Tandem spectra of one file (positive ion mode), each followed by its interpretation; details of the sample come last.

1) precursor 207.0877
Strong (> 50 %): 137.046 [C5H5N4O+],207.088 [C9H11N4O2+ (precursor)] | Medium (10–50 %): 71.050 [C4H7O+] | Weak (≤ 10 %): 59.050,72.053,76.076,84.960,87.045 [C4H7O2+],89.060,103.039,113.060,138.049,153.091,156.975,163.096,174.985,184.969,202.980
Result: Likely formula C9H10N4O2 ([M+H]+, ion C9H11N4O2+). Estimated probability 0.82. RT = 0.6 min.
Candidates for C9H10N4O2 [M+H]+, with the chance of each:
- CC(=O)CCn1cnc2c(=O)[nH]cnc21 (in silico), p=0.09
- CC(=O)CCn1cnc2nc[nH]c(=O)c21 (in silico), p=0.05
- 9-(oxolan-2-yl)-1H-purin-6-one, O=c1[nH]cnc2c1ncn2C1CCCO1, p=0.04
- 9-[(Z)-4-hydroxybut-2-enyl]-1H-purin-6-one, O=c1[nH]cnc2c1ncn2CC=CCO, p=0.03
- none of these, p=0.79

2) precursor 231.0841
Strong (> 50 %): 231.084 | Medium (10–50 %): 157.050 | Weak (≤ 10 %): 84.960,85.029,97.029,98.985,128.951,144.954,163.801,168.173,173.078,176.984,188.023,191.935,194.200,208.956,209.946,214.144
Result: Ion formula probably C8H16NaO6+. This ion alone may not settle the call. RT = 0.6 min

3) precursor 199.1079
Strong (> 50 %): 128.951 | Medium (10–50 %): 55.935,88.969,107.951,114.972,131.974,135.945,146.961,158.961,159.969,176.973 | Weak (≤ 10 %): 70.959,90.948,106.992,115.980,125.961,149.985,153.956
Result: The ion is C9H15N2O3+. This scan alone may not settle the call. Some main peaks are unassigned, so the spectrum may be mixed. RT = 0.6 min

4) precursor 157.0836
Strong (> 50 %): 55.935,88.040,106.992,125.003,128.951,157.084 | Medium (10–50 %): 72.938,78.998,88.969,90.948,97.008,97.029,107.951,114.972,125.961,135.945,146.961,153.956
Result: The ion is C6H14NaO3+. This ion alone may not settle the call. Some main peaks are unassigned, so the spectrum may be mixed. RT = 0.6 min

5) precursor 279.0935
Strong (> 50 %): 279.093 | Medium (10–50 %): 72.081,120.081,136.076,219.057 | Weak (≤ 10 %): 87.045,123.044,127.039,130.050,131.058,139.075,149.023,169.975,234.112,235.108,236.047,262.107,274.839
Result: Low-mass fragments fit 136.076 C8H10NO+, 130.050 C5H8NO3+, 127.039 C6H7O3+, 123.044 C7H7O2+, 120.081 C8H10N+, 72.081 C4H10N+. Often a marker: 136.076 (tyrosine immonium), 120.081 (phenylalanine immonium); isomers are possible. No confident formula. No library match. RT = 0.6 min

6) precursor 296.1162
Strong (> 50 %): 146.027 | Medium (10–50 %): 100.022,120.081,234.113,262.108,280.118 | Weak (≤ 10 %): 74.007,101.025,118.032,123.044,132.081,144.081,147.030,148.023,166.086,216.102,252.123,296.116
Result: Low-mass fragments fit 132.081 C9H10N+, 120.081 C8H10N+. Formula candidates: C11H22NO6S+ 0.15. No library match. RT = 0.6 min

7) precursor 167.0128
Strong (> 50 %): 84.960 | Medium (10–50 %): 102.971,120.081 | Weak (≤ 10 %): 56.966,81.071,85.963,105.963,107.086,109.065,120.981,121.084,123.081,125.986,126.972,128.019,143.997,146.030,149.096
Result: Probably not a sample metabolite as such: calcium adduct ion, CaC5H7N2O2+. Estimated probability 0.86. RT = 0.7 min

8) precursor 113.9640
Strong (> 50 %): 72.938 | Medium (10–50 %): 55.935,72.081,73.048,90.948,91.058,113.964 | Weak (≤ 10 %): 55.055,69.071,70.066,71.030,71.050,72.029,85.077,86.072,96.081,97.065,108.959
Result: Probably not a sample metabolite as such: iron adduct ion, FeC2H4NO+. Estimated probability 0.97. RT = 0.6 min

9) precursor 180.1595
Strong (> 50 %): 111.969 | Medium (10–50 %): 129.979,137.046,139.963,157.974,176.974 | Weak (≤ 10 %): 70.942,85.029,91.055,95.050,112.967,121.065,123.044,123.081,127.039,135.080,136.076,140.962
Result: Reads as inorganic or metal-containing ion. This scan alone may not settle the call. Estimated probability 0.78. RT = 0.6 min

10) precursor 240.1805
Strong (> 50 %): 195.123 [C8H19O5+] | Medium (10–50 %): 89.060 [C4H9O2+],112.037,133.086,153.052,193.930,196.126 | Weak (≤ 10 %): 81.070,107.071,110.072,142.948,151.096 [C6H15O4+],156.077,170.914,177.112 [C8H17O4+],188.925,211.941,224.090
Result: [M+NH4]+ of C10H22O5; best candidate, uncertain: 3,6,9,12-Tetraoxatetradecan-1-ol, CCOCCOCCOCCOCCO. Class: Organooxygen compounds. Estimated probability 0.60. RT = 0.6 min.
Candidates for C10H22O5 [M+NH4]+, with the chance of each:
- 3,6,9,12-Tetraoxatetradecan-1-ol, CCOCCOCCOCCOCCO, p=0.60
- none of these, p=0.40

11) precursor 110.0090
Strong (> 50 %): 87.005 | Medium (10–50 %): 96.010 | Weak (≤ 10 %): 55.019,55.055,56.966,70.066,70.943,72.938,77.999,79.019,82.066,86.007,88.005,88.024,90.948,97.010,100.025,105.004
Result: Probably not a sample metabolite as such: magnesium adduct ion, MgC3H4NO2+. Estimated probability 0.94. RT = 0.5 min

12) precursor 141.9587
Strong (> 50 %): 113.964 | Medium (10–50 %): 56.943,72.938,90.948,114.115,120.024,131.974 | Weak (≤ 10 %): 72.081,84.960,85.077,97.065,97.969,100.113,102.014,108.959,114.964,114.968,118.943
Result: Reads as inorganic or metal-containing ion. Estimated probability 0.80. RT = 0.6 min

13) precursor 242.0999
Strong (> 50 %): 242.100 [C9H17NNaO5+ (precursor)] | Medium (10–50 %): 98.985,109.029 [C6H5O2+],224.089 [C9H15NNaO4+] | Weak (≤ 10 %): 81.034 [C5H5O+],85.029 [C4H5O2+],97.029 [C5H5O2+],99.044 [C5H7O2+],112.037 [C3H7NNaO2+],127.039 [C6H7O3+],128.071 [C6H10NO2+],138.055 [C7H8NO2+],145.050 [C6H9O4+],145.097,150.942,153.052 [C6H10NaO3+],172.045,172.952
Result: [M+Na]+ of C9H17NO5, probably pantothenic acid, CC(C)(CO)C(O)C(=O)NCCC(=O)O. Estimated probability 0.78. RT = 0.6 min.
Candidates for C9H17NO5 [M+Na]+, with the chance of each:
- pantothenic acid, CC(C)(CO)C(O)C(=O)NCCC(=O)O, p=0.78
- none of these, p=0.22

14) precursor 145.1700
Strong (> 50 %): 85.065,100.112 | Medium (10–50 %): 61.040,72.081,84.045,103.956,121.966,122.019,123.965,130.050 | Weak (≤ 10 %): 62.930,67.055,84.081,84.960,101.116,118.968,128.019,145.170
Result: Likely formula C8H20N2 ([M+H]+, ion C8H21N2+). Some main peaks are unassigned, so the spectrum may be mixed. RT = 0.6 min

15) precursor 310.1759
Strong (> 50 %): 70.066 [C4H8N+],213.123 [C10H17N2O3+] | Medium (10–50 %): 98.060 [C5H8NO+],116.071 [C5H10NO2+],126.055 [C6H8NO2+],195.113 [C10H15N2O2+],214.127,310.176 [C15H24N3O4+ (precursor)] | Weak (≤ 10 %): 71.069,84.045,127.059,130.050,131.070,136.076 [C8H10NO+],165.055 [C9H9O3+],167.118 [C9H15N2O+],182.081 [C9H12NO3+],196.117
Result: [M+H]+ of C15H23N3O4; probably Pro-Pro-Pro, O=C(O)C1CCCN1C(=O)C1CCCN1C(=O)C1CCCN1 or a near isomer. Class: Polypeptides. Estimated probability 0.77. RT = 0.6 min.
Candidates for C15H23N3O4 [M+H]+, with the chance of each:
- Pro-Pro-Pro, O=C(O)C1CCCN1C(=O)C1CCCN1C(=O)C1CCCN1, p=0.77
- none of these, p=0.23

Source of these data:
Species: Homo sapiens
Mass spectrometer: Q Exactive
Study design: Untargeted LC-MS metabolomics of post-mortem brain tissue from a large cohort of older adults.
This injection: material: brain tissue
Dataset: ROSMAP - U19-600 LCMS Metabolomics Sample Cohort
Tags: brain
